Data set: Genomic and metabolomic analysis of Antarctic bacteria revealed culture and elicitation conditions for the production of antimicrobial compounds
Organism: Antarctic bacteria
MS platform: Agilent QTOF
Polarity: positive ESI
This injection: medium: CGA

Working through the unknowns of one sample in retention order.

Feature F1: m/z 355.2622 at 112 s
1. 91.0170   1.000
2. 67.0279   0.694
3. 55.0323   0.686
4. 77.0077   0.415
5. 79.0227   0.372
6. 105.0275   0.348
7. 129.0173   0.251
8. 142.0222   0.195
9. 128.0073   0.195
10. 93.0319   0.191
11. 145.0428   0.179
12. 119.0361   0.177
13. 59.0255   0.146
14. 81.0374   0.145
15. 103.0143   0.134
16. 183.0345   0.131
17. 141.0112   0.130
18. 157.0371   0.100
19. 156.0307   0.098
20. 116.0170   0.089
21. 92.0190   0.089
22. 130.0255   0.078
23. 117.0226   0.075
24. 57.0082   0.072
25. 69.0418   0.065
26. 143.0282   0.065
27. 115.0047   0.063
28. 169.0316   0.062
Ion formula probably C24H35O2+. Another ion of the same compound would help confirm this. Much of the strong signal is not assigned to this ion.

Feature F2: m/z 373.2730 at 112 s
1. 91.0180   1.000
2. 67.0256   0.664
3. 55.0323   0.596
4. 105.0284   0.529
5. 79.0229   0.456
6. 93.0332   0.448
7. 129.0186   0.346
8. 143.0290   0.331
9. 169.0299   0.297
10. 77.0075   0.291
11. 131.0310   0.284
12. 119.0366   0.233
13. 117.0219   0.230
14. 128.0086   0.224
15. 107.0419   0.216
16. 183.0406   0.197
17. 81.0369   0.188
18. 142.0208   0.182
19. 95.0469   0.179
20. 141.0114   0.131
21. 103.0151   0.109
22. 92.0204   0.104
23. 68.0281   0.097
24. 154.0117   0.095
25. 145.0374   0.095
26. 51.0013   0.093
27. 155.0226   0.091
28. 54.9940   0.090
Composition C24H37O3+; not identified further. This scan alone may not settle the call. Much of the strong signal is not assigned to this ion.

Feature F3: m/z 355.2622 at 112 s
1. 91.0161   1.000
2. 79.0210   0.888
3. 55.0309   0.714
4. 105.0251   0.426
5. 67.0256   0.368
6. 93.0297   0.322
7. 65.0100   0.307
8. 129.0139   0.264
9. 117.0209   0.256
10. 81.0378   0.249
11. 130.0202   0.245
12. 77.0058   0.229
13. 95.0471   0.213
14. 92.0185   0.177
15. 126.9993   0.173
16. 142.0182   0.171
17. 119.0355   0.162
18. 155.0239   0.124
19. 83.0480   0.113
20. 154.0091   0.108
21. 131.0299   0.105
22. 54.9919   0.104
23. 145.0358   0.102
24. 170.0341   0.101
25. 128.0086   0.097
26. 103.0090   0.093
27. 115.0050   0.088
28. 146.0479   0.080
Ion formula probably C24H35O2+. Another ion of the same compound would help confirm this. Much of the strong signal is not assigned to this ion.

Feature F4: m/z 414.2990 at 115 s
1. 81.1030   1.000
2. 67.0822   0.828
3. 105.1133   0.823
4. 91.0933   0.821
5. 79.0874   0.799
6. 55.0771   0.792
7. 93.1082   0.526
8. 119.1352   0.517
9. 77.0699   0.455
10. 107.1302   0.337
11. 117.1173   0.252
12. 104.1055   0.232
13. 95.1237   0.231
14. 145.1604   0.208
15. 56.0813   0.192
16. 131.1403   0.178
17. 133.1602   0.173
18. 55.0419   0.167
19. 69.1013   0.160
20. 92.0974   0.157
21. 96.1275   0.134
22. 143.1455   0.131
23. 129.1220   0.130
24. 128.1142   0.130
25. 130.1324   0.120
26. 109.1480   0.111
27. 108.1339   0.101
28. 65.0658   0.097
Composition C26H40NO3+; not identified further. This scan alone may not settle the call. Much of the strong signal is not assigned to this ion.

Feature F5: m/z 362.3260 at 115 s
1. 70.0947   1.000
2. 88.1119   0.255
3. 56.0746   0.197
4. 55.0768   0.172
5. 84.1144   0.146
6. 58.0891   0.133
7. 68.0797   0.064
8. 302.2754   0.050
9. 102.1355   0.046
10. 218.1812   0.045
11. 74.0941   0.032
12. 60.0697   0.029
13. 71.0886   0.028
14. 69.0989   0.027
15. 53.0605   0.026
Ion formula probably C20H44NO4+. This scan alone may not settle the call. Much of the strong signal is not assigned to this ion.

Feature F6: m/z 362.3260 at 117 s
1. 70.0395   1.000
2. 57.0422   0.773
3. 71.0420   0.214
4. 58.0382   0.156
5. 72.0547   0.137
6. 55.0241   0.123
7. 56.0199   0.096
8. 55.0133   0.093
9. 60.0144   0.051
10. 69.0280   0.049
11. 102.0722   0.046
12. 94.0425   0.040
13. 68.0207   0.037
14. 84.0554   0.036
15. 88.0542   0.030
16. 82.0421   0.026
Composition C20H44NO4+; not identified further. This scan alone may not settle the call. Much of the strong signal is not assigned to this ion.

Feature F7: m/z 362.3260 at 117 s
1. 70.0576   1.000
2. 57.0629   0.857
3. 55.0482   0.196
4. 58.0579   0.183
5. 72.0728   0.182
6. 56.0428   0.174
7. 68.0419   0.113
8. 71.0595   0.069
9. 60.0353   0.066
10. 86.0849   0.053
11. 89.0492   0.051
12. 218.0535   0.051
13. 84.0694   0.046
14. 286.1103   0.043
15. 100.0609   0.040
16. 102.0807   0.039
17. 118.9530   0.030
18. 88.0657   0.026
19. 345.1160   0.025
Ion formula probably C20H44NO4+. This scan alone may not settle the call. Much of the strong signal is not assigned to this ion.

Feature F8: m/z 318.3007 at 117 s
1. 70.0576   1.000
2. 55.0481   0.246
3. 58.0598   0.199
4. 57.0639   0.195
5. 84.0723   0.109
Ion formula probably C18H40NO3+. This scan alone may not settle the call. Much of the strong signal is not assigned to this ion.

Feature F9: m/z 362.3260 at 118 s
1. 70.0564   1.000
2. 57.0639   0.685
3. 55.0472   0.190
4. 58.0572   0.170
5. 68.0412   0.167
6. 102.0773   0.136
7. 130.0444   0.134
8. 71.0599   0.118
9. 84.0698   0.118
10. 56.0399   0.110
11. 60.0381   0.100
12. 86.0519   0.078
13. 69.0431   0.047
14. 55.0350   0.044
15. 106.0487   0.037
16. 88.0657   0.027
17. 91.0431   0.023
Ion formula probably C20H44NO4+. This scan alone may not settle the call. Much of the strong signal is not assigned to this ion.

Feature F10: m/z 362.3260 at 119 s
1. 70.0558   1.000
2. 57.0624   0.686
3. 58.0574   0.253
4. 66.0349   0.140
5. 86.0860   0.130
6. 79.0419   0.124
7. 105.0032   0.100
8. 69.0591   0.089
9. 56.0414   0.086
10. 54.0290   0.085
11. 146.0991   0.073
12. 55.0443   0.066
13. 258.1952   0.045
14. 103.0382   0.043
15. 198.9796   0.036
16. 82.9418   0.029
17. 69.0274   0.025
Ion formula probably C20H44NO4+. This scan alone may not settle the call. Much of the strong signal is not assigned to this ion.

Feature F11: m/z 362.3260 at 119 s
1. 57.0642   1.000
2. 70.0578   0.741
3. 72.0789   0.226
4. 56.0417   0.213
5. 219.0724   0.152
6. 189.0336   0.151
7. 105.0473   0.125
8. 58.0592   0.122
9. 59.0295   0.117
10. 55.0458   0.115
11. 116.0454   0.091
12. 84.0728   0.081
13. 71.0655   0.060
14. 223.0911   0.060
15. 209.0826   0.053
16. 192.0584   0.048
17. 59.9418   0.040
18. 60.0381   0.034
Ion formula probably C20H44NO4+. This scan alone may not settle the call. Much of the strong signal is not assigned to this ion.

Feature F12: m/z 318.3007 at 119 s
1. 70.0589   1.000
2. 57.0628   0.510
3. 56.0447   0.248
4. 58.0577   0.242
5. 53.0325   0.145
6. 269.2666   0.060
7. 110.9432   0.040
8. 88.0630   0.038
Ion formula probably C18H40NO3+. This scan alone may not settle the call. Much of the strong signal is not assigned to this ion.

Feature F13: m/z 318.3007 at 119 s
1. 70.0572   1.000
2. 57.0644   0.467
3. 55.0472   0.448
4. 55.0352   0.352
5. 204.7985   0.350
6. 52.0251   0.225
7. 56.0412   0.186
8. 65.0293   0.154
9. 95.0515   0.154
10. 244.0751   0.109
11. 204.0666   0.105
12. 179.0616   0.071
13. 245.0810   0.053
Ion formula probably C18H40NO3+. This scan alone may not settle the call. Much of the strong signal is not assigned to this ion.

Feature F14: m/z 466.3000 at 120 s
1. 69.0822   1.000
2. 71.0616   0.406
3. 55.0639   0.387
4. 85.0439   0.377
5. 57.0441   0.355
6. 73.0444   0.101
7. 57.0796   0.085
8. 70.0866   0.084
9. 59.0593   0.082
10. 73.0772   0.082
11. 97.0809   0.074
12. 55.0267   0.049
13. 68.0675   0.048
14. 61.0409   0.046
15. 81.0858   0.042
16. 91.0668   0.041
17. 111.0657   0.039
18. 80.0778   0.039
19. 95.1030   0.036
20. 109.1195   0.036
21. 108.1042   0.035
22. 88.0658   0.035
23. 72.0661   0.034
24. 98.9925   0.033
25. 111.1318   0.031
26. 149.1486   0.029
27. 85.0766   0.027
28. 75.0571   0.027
Small ions: 73.0772 C3H9N2+, 71.0616 C3H7N2+, 59.0593 C2H7N2+, 57.0441 C2H5N2+. No confident formula. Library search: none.

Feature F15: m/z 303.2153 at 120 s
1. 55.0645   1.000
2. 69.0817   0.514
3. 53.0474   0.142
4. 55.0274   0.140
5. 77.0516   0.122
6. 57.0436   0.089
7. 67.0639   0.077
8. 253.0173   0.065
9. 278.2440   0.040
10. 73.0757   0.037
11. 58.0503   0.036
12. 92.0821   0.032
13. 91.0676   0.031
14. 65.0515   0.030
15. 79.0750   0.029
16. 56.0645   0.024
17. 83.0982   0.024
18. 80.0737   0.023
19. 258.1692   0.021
Small ions: 57.0436 C2H5N2+, 55.0274 C2H3N2+. No confident formula. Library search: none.
